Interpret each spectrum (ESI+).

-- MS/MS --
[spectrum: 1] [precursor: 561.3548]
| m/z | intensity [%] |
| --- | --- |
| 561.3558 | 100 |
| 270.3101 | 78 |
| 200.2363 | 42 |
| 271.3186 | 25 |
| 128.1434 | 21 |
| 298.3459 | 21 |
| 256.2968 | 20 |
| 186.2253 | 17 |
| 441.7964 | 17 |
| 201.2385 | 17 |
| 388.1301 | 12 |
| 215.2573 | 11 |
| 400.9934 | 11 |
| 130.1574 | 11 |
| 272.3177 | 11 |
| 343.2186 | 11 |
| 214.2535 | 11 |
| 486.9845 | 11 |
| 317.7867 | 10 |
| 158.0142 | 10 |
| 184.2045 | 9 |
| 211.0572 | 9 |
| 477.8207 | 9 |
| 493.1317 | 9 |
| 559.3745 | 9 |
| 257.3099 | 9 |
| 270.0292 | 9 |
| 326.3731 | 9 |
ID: By mass alone: 130.1574 C8H20N+, 128.1434 C8H18N+. Retention 12.1 min.

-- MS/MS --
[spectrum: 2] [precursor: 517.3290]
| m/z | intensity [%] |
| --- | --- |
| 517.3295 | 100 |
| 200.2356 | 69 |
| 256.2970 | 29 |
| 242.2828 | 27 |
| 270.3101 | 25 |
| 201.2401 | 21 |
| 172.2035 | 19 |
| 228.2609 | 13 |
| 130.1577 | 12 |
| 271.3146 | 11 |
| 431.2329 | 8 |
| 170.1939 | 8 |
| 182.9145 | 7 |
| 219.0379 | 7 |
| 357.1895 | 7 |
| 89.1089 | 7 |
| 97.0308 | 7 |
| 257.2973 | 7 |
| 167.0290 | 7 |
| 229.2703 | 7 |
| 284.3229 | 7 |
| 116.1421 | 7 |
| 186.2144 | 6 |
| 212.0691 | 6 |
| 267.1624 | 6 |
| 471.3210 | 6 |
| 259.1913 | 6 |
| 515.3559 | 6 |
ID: By mass alone: 130.1577 C8H20N+, 116.1421 C7H18N+, 89.1089 C4H13N2+. Retention 13.1 min.

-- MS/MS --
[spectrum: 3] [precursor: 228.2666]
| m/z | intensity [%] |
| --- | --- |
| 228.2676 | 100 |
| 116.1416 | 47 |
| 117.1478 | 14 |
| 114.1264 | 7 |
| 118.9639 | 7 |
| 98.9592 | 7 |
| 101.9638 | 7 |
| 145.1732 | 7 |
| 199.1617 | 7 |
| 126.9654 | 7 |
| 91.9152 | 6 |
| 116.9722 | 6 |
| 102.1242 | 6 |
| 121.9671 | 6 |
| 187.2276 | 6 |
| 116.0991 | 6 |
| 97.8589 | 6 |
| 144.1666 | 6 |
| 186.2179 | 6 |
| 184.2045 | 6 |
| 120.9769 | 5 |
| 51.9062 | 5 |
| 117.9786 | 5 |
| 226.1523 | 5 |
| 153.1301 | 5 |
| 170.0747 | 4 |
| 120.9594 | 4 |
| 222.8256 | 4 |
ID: Tentative composition C15H34N+. A better scan would help confirm this. Retention 13.2 min.

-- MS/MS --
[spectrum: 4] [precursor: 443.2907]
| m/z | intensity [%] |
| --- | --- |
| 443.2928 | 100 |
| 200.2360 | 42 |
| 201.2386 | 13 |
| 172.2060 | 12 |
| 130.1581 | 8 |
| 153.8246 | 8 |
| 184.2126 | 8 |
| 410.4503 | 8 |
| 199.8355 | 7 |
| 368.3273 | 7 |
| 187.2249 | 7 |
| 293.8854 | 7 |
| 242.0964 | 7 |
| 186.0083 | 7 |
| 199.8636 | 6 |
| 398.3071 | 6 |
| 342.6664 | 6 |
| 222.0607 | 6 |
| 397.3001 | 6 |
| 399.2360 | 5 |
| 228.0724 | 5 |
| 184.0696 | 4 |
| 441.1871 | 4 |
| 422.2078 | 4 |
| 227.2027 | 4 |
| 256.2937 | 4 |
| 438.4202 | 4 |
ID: By mass alone: 172.2060 C11H26N+, 130.1581 C8H20N+. Retention 12.9 min.

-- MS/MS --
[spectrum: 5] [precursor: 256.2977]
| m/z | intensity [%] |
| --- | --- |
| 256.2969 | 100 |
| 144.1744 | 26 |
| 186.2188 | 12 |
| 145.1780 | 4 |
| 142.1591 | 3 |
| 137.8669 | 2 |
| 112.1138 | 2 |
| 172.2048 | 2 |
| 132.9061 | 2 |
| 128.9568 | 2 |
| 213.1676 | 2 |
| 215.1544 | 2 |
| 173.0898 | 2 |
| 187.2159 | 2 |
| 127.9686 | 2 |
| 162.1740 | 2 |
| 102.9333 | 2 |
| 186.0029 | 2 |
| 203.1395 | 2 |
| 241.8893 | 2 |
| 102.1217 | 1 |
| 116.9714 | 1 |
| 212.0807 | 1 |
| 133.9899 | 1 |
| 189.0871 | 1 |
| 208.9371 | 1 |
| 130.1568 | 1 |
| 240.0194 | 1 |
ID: Tentative composition C17H38N+. A better scan would help confirm this. (p = 0.78). Retention 12.5 min.
Peaks: 172.2048 = C11H26N+ (C6H12 lost) | 144.1744 = C9H22N+ | 142.1591 = C9H20N+

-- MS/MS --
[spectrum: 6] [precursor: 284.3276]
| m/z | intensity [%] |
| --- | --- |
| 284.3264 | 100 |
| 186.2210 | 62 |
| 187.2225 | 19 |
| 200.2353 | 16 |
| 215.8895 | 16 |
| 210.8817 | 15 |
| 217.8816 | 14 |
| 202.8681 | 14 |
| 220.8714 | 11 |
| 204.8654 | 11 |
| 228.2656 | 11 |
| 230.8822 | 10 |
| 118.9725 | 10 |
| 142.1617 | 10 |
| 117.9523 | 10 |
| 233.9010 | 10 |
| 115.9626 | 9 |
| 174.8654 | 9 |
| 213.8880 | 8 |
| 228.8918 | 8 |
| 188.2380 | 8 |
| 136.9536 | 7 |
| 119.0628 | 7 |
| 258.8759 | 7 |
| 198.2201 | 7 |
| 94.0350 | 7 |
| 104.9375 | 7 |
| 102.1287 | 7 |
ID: Losses from the precursor: C4H8 to 228.2656. Retention 12.3 min.

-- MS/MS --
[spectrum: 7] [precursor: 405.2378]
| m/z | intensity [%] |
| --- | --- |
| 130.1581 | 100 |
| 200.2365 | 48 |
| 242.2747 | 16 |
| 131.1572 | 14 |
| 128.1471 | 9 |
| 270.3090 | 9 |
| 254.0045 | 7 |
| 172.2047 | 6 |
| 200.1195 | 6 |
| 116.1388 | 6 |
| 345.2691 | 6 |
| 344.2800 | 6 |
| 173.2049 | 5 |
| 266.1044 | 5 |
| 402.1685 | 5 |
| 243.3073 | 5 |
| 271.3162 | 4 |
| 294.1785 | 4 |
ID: By mass alone: 172.2047 C11H26N+, 130.1581 C8H20N+. Retention 12.2 min.

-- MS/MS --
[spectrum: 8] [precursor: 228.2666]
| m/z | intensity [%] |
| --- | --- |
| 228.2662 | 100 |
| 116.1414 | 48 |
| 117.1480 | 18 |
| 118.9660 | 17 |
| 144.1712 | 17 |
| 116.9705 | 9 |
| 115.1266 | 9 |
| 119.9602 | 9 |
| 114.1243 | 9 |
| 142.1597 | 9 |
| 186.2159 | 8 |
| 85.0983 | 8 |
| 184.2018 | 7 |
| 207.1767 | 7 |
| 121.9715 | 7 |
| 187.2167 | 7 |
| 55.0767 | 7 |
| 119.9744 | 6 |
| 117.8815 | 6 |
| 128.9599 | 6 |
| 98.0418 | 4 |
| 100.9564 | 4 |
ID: Tentative composition C15H34N+. A better scan would help confirm this. Retention 12.7 min.

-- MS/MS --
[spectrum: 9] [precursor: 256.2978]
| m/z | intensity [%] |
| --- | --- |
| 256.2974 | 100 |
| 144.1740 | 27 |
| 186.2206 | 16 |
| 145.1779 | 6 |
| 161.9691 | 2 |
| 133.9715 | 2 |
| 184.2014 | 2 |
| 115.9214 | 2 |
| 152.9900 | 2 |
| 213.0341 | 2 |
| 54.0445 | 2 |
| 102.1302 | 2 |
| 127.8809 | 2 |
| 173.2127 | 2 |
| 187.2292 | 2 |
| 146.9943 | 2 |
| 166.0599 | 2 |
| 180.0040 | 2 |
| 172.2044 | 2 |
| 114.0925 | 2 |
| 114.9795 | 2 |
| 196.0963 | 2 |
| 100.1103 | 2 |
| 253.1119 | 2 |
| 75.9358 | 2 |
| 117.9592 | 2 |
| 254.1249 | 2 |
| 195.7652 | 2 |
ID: Tentative composition C17H38N+. A better scan would help confirm this. (p = 0.81). Retention 12.0 min.
Peaks: 256.2974 = C17H38N+ (precursor) | 186.2206 = C12H28N+ (C5H10 lost) | 172.2044 = C11H26N+ (C6H12 lost) | 144.1740 = C9H22N+ | 100.1103 = C6H14N+

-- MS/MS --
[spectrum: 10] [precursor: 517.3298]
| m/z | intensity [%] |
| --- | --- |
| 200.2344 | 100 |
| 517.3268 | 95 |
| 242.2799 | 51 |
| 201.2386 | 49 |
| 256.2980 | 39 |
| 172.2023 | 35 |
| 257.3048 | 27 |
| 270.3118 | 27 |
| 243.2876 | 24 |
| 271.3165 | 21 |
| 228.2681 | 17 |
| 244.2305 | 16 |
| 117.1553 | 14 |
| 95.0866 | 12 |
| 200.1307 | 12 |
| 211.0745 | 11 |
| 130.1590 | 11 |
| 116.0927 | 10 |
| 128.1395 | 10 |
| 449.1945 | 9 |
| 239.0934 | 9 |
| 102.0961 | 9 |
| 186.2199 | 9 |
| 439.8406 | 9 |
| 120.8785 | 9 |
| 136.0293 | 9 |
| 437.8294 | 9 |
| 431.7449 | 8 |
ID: By mass alone: 130.1590 C8H20N+, 95.0866 C7H11+. Retention 12.6 min.

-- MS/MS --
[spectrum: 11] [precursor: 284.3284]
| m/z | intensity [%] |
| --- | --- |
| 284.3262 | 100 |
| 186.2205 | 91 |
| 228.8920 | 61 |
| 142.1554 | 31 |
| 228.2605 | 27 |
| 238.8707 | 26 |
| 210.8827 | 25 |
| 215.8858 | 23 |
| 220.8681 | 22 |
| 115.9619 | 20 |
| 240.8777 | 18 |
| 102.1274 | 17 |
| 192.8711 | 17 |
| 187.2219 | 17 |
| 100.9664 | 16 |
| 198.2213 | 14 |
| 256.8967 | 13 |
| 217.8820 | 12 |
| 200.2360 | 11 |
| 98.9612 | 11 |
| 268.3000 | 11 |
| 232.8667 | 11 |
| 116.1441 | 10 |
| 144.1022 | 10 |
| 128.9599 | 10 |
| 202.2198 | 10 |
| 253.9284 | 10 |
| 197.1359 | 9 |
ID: By mass alone: 102.1274 C6H16N+. Retention 12.9 min.

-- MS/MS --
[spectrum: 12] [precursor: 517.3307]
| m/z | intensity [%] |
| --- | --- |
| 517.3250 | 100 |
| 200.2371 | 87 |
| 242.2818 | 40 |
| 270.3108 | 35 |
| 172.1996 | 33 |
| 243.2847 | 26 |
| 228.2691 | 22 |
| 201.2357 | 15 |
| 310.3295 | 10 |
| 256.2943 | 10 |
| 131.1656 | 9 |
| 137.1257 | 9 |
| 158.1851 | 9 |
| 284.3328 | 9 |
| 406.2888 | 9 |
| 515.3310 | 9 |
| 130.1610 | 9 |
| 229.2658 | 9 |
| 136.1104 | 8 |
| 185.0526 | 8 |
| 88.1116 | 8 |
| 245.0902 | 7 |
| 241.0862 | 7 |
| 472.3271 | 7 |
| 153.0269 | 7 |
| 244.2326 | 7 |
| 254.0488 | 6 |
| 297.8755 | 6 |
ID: By mass alone: 130.1610 C8H20N+, 88.1116 C5H14N+. Retention 12.0 min.

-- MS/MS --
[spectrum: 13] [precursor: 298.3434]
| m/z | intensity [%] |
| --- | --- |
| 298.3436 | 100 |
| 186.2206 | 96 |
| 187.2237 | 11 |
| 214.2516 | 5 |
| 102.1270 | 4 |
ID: Tentative composition C20H44N+. Class: Organonitrogen compounds. A better scan would help confirm this. (p = 0.69). Retention 12.7 min.
Peaks: 298.3436 = C20H44N+ (precursor) | 214.2516 = C14H32N+ (C6H12 lost) | 186.2206 = C12H28N+ | 102.1270 = C6H16N+

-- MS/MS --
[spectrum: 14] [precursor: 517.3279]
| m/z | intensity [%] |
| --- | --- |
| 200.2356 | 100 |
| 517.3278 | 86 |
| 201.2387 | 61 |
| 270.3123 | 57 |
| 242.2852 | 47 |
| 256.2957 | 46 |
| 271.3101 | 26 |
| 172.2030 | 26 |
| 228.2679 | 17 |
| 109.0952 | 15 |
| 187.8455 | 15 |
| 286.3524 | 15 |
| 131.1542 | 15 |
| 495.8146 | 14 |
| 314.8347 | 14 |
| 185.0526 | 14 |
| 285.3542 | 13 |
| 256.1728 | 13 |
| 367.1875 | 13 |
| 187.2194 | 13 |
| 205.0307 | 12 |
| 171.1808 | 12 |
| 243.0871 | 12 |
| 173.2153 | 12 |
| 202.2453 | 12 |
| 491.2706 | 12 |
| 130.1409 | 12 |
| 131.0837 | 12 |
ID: By mass alone: 131.1542 C7H19N2+. Retention 12.8 min.

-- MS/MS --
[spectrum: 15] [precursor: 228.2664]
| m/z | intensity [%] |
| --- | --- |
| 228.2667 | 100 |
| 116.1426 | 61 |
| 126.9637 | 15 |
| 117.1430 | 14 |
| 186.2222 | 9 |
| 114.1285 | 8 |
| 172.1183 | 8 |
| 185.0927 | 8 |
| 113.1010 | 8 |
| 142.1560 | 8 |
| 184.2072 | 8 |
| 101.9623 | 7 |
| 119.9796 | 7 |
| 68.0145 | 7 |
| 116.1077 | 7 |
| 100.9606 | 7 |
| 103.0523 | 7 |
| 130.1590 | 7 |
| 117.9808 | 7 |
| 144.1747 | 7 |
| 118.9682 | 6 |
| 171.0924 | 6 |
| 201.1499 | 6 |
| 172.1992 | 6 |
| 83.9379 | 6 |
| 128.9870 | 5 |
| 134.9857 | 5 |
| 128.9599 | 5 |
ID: Tentative composition C15H34N+. A better scan would help confirm this. Retention 12.1 min.

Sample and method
Source given for the study: environmental samples
Mass spectrometer: maXis
Preparation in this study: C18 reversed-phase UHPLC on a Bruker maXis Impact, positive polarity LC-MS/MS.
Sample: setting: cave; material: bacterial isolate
Study: Cave Bacteria Metabolic Profiling
Repository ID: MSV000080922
